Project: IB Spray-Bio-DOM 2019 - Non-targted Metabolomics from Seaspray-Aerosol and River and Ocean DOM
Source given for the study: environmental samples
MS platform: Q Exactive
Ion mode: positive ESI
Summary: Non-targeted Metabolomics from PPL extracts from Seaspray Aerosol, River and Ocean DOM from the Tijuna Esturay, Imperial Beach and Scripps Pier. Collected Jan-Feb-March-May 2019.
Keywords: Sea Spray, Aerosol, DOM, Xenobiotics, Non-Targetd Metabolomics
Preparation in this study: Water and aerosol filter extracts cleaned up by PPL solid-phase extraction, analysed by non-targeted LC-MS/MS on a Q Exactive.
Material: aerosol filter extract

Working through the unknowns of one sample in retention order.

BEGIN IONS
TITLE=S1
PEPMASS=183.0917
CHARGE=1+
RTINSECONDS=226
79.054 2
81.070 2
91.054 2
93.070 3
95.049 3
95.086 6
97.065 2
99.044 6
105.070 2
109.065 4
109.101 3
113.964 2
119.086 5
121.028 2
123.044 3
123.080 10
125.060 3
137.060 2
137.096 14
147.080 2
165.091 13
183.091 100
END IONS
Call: The ion is C12H11N2+. Possibly formed in the source.

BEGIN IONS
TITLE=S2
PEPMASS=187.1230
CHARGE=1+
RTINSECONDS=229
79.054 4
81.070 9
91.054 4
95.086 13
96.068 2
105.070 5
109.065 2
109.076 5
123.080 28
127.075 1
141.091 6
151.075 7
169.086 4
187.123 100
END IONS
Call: Neutral losses: C6H6 to 109.076. Fragments with one fitting formula: 109.076 C6H9N2+, 105.070 C8H9+, 95.086 C7H11+, 91.054 C7H7+, 81.070 C6H9+, 79.054 C6H7+. No formula scored well. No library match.

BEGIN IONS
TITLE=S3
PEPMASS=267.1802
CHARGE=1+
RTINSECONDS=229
89.060 44 C4H9O2+ (loss of C8H18O4)
103.075 100 C5H11O2+ (loss of C7H16O4)
117.091 28 C6H13O2+ (loss of C6H14O4)
133.086 17 C6H13O3+ (loss of C6H14O3)
147.102 16 C7H15O3+ (loss of C5H12O3)
267.177 8
END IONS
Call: [M+H]+ of C12H26O6; a weak lead is 2,5,8,11,14,17-Hexaoxaoctadecane, COCCOCCOCCOCCOCCOC or something close to it.
Candidates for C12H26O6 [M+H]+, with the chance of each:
  2,5,8,11,14,17-Hexaoxaoctadecane, COCCOCCOCCOCCOCCOC: 31%
  none of these: 69%

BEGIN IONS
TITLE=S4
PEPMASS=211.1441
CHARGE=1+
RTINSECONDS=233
86.096 15 C5H12N+ (loss of C6H7NO2)
95.049 3 C6H7O+ (loss of C5H12N2O)
98.060 3 C5H8NO+ (loss of C6H11NO)
99.044 4 C5H7O2+ (loss of C6H12N2)
109.065 2 C7H9O+ (loss of C4H10N2O)
114.091 6 C6H12NO+ (loss of C5H7NO)
121.089 5 C8H11N+•
123.080 2 C8H11O+ (loss of C3H8N2O)
135.080 3 C9H11O+ (loss of C2H8N2O)
137.060 4 C8H9O2+ (loss of C3H10N2)
138.128 7 C9H16N+ (loss of C2H3NO2)
147.080 2 C10H11O+ (loss of CH8N2O)
151.075 4 C9H11O2+ (loss of C2H8N2)
154.074 3 C7H10N2O2+•
155.154 6 C9H19N2+ (loss of C2O2)
165.091 5 C10H13O2+ (loss of CH6N2)
183.149 19 C10H19N2O+ (loss of CO)
193.050 2
193.085 3
193.170 3
194.118 3 C11H16NO2+ (loss of NH3)
211.144 100 precursor
END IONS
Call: Tentative composition C11H19N2O2+. Class: Carboxylic acids and derivatives.

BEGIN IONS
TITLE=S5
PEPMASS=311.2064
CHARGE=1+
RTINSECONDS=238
87.044 6 C4H7O2+
89.060 100 C4H9O2+
103.075 14 C5H11O2+
133.086 44 C6H13O3+ (loss of C8H18O4)
147.102 10 C7H15O3+ (loss of C7H16O4)
177.114 5
195.123 7 C8H19O5+ (loss of C6H12O2)
END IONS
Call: Tentative composition C14H31O7+.

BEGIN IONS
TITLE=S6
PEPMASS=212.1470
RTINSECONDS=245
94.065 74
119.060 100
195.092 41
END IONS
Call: Fragments with one fitting formula: 94.065 C6H8N+. No formula scored well. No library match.

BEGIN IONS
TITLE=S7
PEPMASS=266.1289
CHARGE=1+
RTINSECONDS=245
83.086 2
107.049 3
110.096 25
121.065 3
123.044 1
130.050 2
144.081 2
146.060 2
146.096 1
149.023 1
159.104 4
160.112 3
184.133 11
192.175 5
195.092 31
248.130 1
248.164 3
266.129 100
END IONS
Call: Tentative composition C16H16N3O+. This spectrum alone may not be enough to confirm it.

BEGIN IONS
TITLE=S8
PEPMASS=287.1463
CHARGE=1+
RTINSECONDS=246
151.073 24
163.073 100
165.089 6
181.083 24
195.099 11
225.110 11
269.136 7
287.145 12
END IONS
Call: Tentative composition C12H24NaO6+. Another ion of the same compound would help confirm this. Much of the strong signal is not assigned to this ion.

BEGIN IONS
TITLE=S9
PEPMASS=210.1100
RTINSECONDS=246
87.081 20 C5H11O+ (loss of C4H6NNaO2)
89.060 84 C4H9O2+ (loss of C5H8NNaO)
108.044 8 C6H6NO+ (loss of C3H11NaO2)
109.065 7 C7H9O+ (loss of C2H8NNaO2)
111.081 23 C7H11O+ (loss of C2H6NNaO2)
123.080 9 C8H11O+ (loss of CH6NNaO2)
126.055 19 C6H8NO2+ (loss of C3H9NaO)
131.107 22 C7H15O2+ (loss of C2H2NNaO)
133.086 26 C6H13O3+ (loss of C3H4NNa)
150.055 7
150.102 7
151.076 9 C9H11O2+ (loss of H6NNaO)
151.096 21
164.034 17
169.086 9 C9H13O3+ (loss of H4NNa)
178.050 25
178.086 16
182.129 17
192.103 12
192.139 11
193.144 30
210.109 100 precursor
END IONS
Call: Tentative composition C9H17NNaO3+. Another ion of the same compound would help confirm this.

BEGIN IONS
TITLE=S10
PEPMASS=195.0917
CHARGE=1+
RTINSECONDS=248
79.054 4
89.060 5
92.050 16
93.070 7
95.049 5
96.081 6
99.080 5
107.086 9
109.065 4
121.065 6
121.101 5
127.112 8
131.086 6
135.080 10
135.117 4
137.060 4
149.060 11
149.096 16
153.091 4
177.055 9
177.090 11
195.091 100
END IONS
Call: The ion is C13H11N2+.

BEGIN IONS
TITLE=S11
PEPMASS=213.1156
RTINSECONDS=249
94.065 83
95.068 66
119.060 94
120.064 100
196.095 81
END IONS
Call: Fragments with one fitting formula: 94.065 C6H8N+. No formula scored well. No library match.

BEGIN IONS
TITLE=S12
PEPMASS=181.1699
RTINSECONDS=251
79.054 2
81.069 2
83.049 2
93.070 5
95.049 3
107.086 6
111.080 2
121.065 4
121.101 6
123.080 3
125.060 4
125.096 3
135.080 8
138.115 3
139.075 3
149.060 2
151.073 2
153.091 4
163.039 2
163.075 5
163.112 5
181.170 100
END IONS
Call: Tentative composition C11H21N2+.

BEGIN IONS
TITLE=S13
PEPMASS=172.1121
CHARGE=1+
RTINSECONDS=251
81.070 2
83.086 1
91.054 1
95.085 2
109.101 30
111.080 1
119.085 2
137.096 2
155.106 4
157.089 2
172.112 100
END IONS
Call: Tentative composition C12H14N+.

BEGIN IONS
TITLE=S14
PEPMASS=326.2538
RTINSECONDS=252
87.044 12 C4H7O2+
89.060 100 C4H9O2+
96.044 6
101.060 16 C5H9O2+
103.075 72 C5H11O2+
107.070 14 C4H11O3+
113.107 9
114.091 11
115.075 7 C6H11O2+
117.091 23 C6H13O2+
147.102 65 C7H15O3+ (loss of C8H21NO3)
161.117 16 C8H17O3+ (loss of C7H19NO3)
165.112 14 C7H17O4+ (loss of C8H19NO2)
167.071 6
187.039 9
205.143 17
209.165 19
212.118 9
223.154 9 C10H23O5+ (loss of C5H13NO)
281.196 91 C13H29O6+ (loss of C2H7N)
308.143 11
308.194 12
END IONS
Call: Tentative composition C15H36NO6+.

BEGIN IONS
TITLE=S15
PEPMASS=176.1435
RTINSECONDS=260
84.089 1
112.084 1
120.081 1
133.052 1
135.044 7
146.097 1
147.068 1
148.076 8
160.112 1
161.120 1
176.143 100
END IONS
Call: The ion is C12H18N+.

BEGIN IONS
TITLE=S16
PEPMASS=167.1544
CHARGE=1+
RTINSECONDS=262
79.054 5 C6H7+ (loss of C4H12N2)
81.070 4 C6H9+ (loss of C4H10N2)
84.960 13
91.054 3 C7H7+ (loss of C3H12N2)
93.070 10 C7H9+ (loss of C3H10N2)
95.049 8
95.085 2 C7H11+ (loss of C3H8N2)
97.065 2
97.076 6 C5H9N2+ (loss of C5H10)
102.970 4
105.070 3
107.086 41 C8H11+ (loss of C2H8N2)
109.065 13
121.065 4
121.101 17 C9H13+ (loss of CH6N2)
123.080 2
125.060 2
125.096 4
131.085 3
139.075 3
149.096 10
167.154 100 precursor
END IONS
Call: Tentative composition C10H19N2+. This spectrum alone may not be enough to confirm it.

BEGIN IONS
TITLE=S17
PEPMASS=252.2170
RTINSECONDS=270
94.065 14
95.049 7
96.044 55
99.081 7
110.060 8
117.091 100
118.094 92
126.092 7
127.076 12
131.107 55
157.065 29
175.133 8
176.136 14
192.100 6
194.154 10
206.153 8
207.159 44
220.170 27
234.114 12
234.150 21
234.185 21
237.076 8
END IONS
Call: Tentative composition C12H30NO4+. This scan alone may not settle the call.

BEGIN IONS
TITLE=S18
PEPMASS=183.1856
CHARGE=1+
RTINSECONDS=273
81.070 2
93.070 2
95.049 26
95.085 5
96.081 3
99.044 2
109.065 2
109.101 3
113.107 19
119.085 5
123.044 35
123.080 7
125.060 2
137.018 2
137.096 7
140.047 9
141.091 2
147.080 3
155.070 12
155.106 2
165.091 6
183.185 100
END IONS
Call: Tentative composition C11H23N2+. This spectrum alone may not be enough to confirm it.

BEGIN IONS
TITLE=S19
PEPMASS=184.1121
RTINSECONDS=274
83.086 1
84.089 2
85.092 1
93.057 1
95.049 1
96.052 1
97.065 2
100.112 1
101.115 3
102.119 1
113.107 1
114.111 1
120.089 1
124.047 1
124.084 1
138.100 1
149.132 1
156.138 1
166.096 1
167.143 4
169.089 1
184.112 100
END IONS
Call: No formula scored well. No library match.

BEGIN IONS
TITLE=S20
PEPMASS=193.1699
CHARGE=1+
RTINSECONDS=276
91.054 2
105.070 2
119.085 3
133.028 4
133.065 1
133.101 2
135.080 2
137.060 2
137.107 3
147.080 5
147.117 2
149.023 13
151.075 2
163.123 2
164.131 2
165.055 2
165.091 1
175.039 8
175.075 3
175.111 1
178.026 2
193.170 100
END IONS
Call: Tentative composition C12H21N2+. Another ion of the same compound would help confirm this.

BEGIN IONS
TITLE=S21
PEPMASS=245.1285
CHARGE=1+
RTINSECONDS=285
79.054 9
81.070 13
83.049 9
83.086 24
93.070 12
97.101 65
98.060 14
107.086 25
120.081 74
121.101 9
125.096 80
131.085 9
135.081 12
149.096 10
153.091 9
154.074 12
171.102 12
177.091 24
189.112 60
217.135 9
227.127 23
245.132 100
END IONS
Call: Formula candidates: C14H17N2O2+, score 0.55. Under C14H17N2O2+: assigned ions: 177.091 C11H13O2+, 153.091 C9H13O2+, 149.096 C10H13O+, 135.081 C9H11O+, 131.085 C10H11+, 125.096 C8H13O+, 121.101 C9H13+, 120.081 C8H10N+, 107.086 C8H11+, 98.060 C5H8NO+, 97.101 C7H13+, 93.070 C7H9+, 83.086 C6H11+, 83.049 C5H7O+, 81.070 C6H9+, 79.054 C6H7+. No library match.

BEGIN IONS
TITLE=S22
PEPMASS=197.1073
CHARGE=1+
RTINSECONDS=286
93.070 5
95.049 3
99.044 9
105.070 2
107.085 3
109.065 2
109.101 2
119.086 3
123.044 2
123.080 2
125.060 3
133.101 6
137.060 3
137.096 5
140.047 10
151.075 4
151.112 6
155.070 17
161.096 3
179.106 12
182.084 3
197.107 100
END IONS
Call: Fragments with one fitting formula: 133.101 C10H13+, 119.086 C9H11+, 109.101 C8H13+, 107.085 C8H11+, 105.070 C8H9+, 93.070 C7H9+. No formula scored well. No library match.
